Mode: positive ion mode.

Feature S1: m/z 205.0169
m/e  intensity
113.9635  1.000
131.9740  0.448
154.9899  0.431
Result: Likely inorganic or metal-containing ion. (p = 0.80). Elutes at 464 s.

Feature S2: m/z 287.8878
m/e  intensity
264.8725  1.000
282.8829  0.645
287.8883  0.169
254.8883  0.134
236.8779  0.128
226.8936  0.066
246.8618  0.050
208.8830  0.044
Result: Likely inorganic or metal-containing ion. (p = 0.80). Elutes at 465 s.

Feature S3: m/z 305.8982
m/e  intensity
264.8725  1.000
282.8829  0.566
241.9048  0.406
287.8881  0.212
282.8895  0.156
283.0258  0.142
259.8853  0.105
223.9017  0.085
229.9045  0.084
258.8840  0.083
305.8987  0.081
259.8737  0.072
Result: Likely inorganic or metal-containing ion. This scan alone may not settle the call. (p = 0.64). Elutes at 465 s.

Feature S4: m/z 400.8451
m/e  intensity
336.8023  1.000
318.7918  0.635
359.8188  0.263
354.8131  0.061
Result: Likely inorganic or metal-containing ion. (p = 0.65). Elutes at 466 s.

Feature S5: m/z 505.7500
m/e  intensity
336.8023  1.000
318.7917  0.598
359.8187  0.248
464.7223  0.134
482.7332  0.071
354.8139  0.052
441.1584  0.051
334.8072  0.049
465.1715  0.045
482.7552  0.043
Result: Likely inorganic or metal-containing ion. (p = 0.65). Elutes at 466 s.

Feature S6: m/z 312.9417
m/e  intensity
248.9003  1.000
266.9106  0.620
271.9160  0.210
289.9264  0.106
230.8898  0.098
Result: Likely inorganic or metal-containing ion. (p = 0.80). Elutes at 467 s.

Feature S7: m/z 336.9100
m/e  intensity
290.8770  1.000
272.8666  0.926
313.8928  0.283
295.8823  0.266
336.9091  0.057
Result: Likely inorganic or metal-containing ion. (p = 0.80). Elutes at 467 s.

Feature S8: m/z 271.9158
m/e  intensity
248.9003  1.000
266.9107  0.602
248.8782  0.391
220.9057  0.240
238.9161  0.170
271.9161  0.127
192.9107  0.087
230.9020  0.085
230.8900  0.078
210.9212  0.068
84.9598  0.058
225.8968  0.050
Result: Likely inorganic or metal-containing ion. (p = 0.80). Elutes at 472 s.

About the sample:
Organism or sample type: Methylobacter tundripaludum
MS platform: Q-Exactive
Preparation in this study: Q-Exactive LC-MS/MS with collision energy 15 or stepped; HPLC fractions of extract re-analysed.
Data set: Methylobacter Natural Product Discovery
Accession: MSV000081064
